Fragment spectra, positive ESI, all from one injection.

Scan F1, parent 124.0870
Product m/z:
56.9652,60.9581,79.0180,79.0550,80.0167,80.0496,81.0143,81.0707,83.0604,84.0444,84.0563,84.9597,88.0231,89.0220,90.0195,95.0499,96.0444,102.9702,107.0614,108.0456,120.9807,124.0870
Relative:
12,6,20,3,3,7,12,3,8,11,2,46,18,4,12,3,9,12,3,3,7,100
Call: Tentative composition C6H10N3+. Observed at 3.5 min.

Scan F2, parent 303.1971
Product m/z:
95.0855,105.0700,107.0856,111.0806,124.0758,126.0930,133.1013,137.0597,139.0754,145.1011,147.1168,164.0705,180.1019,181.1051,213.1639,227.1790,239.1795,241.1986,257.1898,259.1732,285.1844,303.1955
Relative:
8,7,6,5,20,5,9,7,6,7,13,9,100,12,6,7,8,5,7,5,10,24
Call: Tentative composition C19H27O3+. Some main peaks are unassigned, so the spectrum may be mixed. Observed at 3.5 min.

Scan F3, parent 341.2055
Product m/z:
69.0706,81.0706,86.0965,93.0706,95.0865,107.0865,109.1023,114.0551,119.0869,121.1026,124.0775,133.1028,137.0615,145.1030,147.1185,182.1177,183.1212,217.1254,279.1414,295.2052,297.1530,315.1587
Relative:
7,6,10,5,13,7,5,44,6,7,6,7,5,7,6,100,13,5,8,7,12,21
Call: By mass alone: 114.0551 C5H8NO2+, 109.1023 C8H13+, 107.0865 C8H11+, 95.0865 C7H11+, 93.0706 C7H9+, 86.0965 C5H12N+, 81.0706 C6H9+, 69.0706 C5H9+. Observed at 3.5 min.

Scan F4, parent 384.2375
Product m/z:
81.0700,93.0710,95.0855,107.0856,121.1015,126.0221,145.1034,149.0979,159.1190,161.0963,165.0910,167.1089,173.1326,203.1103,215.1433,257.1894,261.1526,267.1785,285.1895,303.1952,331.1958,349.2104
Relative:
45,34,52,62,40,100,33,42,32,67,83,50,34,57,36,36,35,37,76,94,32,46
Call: Ion formula C20H34NO6+; adduct and structure open. Observed at 3.6 min.

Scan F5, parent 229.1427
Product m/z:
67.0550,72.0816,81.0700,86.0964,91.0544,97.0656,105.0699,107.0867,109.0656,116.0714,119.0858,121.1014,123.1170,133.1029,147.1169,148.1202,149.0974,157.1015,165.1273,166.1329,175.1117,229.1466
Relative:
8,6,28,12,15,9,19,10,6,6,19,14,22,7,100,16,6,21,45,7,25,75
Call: Losses from the precursor: 3 H2O to 175.1117, CH2O2 + H2O to 165.1273. By mass alone: 123.1170 C9H15+, 121.1014 C9H13+, 109.0656 C7H9O+, 107.0867 C8H11+, 97.0656 C6H9O+, 86.0964 C5H12N+, 81.0700 C6H9+, 72.0816 C4H10N+, 67.0550 C5H7+. Observed at 3.6 min.

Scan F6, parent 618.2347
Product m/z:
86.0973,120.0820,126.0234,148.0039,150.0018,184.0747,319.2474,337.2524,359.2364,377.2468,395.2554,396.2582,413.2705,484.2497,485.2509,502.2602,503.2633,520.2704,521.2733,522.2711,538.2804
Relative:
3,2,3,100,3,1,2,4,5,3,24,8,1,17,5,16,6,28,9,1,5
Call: Tentatively 3-Sulfocholyltaurine, CC(CCC(=O)NCCS(=O)(=O)O)C1CCC2C3C(O)CC4CC(OS(=O)(=O)O)CCC4(C)C3CC(O)C12C or a related isomer (C26H45NO10S2, [M+Na]+). Estimated probability 0.52. Observed at 3.6 min.
Peak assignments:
m/z 538.2804 C26H45NNaO7S+ (loss of SO3)
m/z 520.2704 C26H43NNaO6S+ (loss of H2O4S)
Structure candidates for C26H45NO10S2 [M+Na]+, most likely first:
3-Sulfocholyltaurine, CC(CCC(=O)NCCS(=O)(=O)O)C1CCC2C3C(O)CC4CC(OS(=O)(=O)O)CCC4(C)C3CC(O)C12C (14%)
CC(CCC(=O)NCCS(=O)(=O)O)C1CCC2C3C(OS(=O)(=O)O)CC4CC(O)CCC4(C)C3CC(O)C12C (9%)
CC(CCC(=O)NCCS(=O)(=O)O)C1CCC2C3C(OS(=O)(=O)O)C(O)C4CC(O)CCC4(C)C3CCC12C (7%)
other (70%)

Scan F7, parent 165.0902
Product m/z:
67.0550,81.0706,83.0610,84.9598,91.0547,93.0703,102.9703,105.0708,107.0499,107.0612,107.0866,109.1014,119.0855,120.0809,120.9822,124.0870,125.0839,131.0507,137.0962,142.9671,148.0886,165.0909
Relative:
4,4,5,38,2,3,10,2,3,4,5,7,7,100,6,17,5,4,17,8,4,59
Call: Losses from the precursor: CO to 137.0962. By mass alone: 120.0809 C8H10N+, 119.0855 C9H11+, 109.1014 C8H13+. Commonly read as 120.0809 (phenylalanine immonium), though other structures fit. Observed at 3.6 min.

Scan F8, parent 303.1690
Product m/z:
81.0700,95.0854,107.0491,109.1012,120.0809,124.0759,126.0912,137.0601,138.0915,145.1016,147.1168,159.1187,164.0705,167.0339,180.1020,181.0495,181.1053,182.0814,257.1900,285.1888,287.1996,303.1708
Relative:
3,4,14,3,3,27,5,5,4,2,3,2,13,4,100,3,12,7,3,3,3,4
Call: C17H23N2O3+; most likely C17H22N2O3 as [M+H]+. No structure assigned. Estimated probability 0.71. Observed at 3.6 min.
Peak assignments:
m/z 303.1708 precursor
m/z 182.0814 C9H12NO3+ (loss of C8H11N)
m/z 180.1020 C10H14NO2+ (loss of C7H9NO)
m/z 164.0705 C9H10NO2+ (loss of C8H13NO)
m/z 138.0915 C8H12NO+ (loss of C9H11NO2)
m/z 137.0601 C8H9O2+ (loss of C9H14N2O)
m/z 126.0912 C7H12NO+ (loss of C10H11NO2)
m/z 124.0759 C7H10NO+ (loss of C10H13NO2)
m/z 107.0491 C7H7O+ (loss of C10H16N2O2)

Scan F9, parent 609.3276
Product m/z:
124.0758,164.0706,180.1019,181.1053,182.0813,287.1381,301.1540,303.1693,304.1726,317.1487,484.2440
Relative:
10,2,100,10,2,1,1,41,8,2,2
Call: Tentative composition C33H45N4O7+. Class: Tetrapyrroles and derivatives. Estimated probability 0.87. Observed at 3.6 min.
Peak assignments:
m/z 303.1693 C17H23N2O3+
m/z 180.1019 C10H14NO2+
m/z 124.0758 C7H10NO+

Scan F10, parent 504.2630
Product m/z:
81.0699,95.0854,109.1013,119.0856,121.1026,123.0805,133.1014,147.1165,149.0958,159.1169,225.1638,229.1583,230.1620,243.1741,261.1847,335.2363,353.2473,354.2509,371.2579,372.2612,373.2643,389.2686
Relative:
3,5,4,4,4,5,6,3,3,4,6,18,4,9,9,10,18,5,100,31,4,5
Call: Ion formula C24H42NO8S+; adduct and structure open. Observed at 3.6 min.

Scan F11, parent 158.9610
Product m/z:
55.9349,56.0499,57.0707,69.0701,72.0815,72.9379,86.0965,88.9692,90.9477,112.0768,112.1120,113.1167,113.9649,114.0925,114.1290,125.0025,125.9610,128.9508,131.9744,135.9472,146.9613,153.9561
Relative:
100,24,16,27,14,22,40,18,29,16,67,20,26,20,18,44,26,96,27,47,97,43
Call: Likely iron adduct ion: FeC3H5NO3+. Estimated probability 0.97. Observed at 3.6 min.

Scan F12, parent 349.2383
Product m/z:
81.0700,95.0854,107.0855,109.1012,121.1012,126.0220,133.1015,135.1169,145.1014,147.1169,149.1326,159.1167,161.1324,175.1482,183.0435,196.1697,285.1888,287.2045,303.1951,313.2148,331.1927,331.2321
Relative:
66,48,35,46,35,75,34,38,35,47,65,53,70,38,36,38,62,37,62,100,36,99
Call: C21H33O4+; most likely C21H32O4 as [M+H]+. No structure assigned. Estimated probability 0.71. Observed at 3.6 min.
Peak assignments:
m/z 313.2148 C21H29O2+ (loss of 2 H2O)
m/z 303.1951 C19H27O3+ (loss of C2H6O)
m/z 175.1482 C13H19+ (loss of C8H14O4)
m/z 161.1324 C12H17+ (loss of C9H16O4)
m/z 159.1167 C12H15+ (loss of C9H18O4)
m/z 149.1326 C11H17+
m/z 147.1169 C11H15+
m/z 145.1014 C11H13+
m/z 135.1169 C10H15+
m/z 133.1015 C10H13+
m/z 121.1012 C9H13+
m/z 109.1012 C8H13+
m/z 107.0855 C8H11+
m/z 95.0854 C7H11+
m/z 81.0700 C6H9+
Structure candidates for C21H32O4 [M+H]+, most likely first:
Alfadolone, CC12CC(=O)C3C(CCC4CC(O)CCC43C)C1CCC2C(=O)CO (38%)
CC(=O)C1(O)CCC2C3CCC4CC(O)CCC4(C)C3C(=O)CC21C (10%)
other (52%)

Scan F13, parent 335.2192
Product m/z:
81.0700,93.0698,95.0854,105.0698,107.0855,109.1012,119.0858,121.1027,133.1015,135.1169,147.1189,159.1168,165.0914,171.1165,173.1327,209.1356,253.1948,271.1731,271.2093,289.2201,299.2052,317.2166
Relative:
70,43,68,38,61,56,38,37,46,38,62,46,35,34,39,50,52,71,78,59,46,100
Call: Tentative composition C20H31O4+. Observed at 3.6 min.

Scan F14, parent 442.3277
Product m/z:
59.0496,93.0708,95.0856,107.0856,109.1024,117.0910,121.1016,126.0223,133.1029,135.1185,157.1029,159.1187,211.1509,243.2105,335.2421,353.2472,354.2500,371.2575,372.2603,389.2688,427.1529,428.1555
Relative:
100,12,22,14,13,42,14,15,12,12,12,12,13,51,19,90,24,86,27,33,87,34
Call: Tentative composition C23H44N3O5+. This spectrum alone may not be enough to confirm it. Observed at 3.7 min.

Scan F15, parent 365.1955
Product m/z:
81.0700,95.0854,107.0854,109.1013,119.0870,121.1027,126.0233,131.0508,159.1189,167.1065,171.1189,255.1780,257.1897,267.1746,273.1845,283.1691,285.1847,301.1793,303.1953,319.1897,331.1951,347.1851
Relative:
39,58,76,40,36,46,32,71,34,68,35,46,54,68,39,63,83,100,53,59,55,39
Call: Losses from the precursor: H2O to 347.1851, CH2O2 to 319.1897, CH2O2 + H2O to 301.1793. By mass alone: 109.1013 C8H13+, 107.0854 C8H11+, 95.0854 C7H11+, 81.0700 C6H9+. Observed at 3.7 min.

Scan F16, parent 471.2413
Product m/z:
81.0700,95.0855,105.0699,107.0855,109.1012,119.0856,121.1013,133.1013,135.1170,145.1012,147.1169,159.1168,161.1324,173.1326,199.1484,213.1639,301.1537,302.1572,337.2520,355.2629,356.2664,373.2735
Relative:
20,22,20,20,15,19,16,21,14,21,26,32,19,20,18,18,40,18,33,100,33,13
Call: Tentative composition C24H39O7S+. Estimated probability 0.74. Observed at 3.7 min.
Peak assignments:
m/z 373.2735 C24H37O3+ (loss of H2O4S)
m/z 213.1639 C16H21+
m/z 199.1484 C15H19+
m/z 173.1326 C13H17+
m/z 161.1324 C12H17+
m/z 159.1168 C12H15+
m/z 147.1169 C11H15+
m/z 145.1012 C11H13+
m/z 135.1170 C10H15+
m/z 133.1013 C10H13+
m/z 121.1013 C9H13+
m/z 119.0856 C9H11+
m/z 109.1012 C8H13+
m/z 107.0855 C8H11+
m/z 105.0699 C8H9+
m/z 95.0855 C7H11+
m/z 81.0700 C6H9+

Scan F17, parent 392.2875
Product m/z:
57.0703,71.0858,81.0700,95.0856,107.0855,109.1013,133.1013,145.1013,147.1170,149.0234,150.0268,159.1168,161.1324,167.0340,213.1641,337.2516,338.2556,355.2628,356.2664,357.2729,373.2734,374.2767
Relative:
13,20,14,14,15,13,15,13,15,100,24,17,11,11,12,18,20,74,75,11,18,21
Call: Ion formula C24H39O4+; adduct and structure open. The selected precursor is its M+1 isotope peak. Estimated probability 0.97. Observed at 3.7 min.

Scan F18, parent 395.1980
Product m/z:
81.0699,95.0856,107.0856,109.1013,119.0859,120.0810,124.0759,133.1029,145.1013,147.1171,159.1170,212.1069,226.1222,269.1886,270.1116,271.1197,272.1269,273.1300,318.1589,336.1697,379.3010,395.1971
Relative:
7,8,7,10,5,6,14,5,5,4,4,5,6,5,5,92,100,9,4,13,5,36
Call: Tentative composition C23H27N2O4+. Estimated probability 0.81. Observed at 3.7 min.
Peak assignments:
m/z 395.1971 precursor
m/z 336.1697 C22H24O3+•
m/z 272.1269 C16H18NO3+ (loss of C7H9NO)
m/z 271.1197 C16H17NO3+•
m/z 270.1116 C16H16NO3+ (loss of C7H11NO)
m/z 269.1886 C19H25O+ (loss of C4H2N2O3)
m/z 226.1222 C15H16NO+ (loss of C8H11NO3)
m/z 212.1069 C14H14NO+ (loss of C9H13NO3)
m/z 159.1170 C12H15+
m/z 147.1171 C11H15+
m/z 145.1013 C11H13+
m/z 124.0759 C7H10NO+
m/z 120.0810 C8H10N+
m/z 119.0859 C9H11+
m/z 109.1013 C8H13+
m/z 107.0856 C8H11+
m/z 95.0856 C7H11+
m/z 81.0699 C6H9+

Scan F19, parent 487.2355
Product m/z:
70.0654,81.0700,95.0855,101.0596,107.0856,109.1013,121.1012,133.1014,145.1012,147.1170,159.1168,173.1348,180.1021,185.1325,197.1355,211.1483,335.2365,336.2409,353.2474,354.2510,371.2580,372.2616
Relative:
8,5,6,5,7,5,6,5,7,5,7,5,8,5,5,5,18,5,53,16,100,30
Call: Tentative composition C24H39O8S+. A better scan would help confirm this. Observed at 3.7 min.

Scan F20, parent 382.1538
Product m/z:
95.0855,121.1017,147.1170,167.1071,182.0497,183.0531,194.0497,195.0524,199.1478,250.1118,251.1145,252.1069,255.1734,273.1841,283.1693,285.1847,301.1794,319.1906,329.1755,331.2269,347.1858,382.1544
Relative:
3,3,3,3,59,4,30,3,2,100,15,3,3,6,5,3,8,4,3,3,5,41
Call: [M+H]+ of C16H23N5O4S, probably CSc1nc(NCC=C(C)C)c2ncn(C3OC(CO)C(O)C3O)c2n1. Estimated probability 0.73. Observed at 3.7 min.
Peak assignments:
m/z 382.1544 precursor
m/z 250.1118 C11H16N5S+ from *n1cnc2c(NCC=C(C)C)nc(SC)nc21
m/z 194.0497 C7H8N5S+ (loss of C9H16O4)
m/z 182.0497 C6H8N5S+
Structure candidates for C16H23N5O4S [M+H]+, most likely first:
CSc1nc(NCC=C(C)C)c2ncn(C3OC(CO)C(O)C3O)c2n1 (73%)
other (27%)

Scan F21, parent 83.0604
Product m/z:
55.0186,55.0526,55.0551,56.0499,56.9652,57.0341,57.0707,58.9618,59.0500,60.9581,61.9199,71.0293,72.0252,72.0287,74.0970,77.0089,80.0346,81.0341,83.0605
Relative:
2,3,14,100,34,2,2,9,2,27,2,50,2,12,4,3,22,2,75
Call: Ion formula C4H7N2+; adduct and structure open. A better scan would help confirm this. Observed at 3.7 min.

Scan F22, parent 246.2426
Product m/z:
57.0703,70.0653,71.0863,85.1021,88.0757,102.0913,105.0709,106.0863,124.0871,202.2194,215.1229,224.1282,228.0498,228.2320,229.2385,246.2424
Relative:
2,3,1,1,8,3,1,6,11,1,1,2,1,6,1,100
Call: Ion formula C14H32NO2+; adduct and structure open. Estimated probability 1.00. Observed at 3.7 min.
Peak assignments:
m/z 246.2424 precursor
m/z 228.2320 C14H30NO+ (loss of H2O)
m/z 85.1021 C6H13+ (loss of C8H19NO2)
m/z 71.0863 C5H11+ (loss of C9H21NO2)
m/z 57.0703 C4H9+ (loss of C10H23NO2)

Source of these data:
Source: Mus musculus
Instrument: Q-Exactive
Preparation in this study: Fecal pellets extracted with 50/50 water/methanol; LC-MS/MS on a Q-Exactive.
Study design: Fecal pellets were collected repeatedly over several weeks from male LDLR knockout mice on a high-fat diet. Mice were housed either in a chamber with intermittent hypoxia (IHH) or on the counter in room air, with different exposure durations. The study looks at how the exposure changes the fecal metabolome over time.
Cage: 2
Dose: 8 weeks
Time: collection 14
Treatment: intermittent hypoxia (IHH)
Setting: In chamber
Medium: high-fat diet
Extract: 50/50 water/methanol
Genotype: LDLR knockout
Latitude and longitude as deposited: 32.84 N, 117.26 W
Material: feces
Title: Mouse Fecal Metabolites
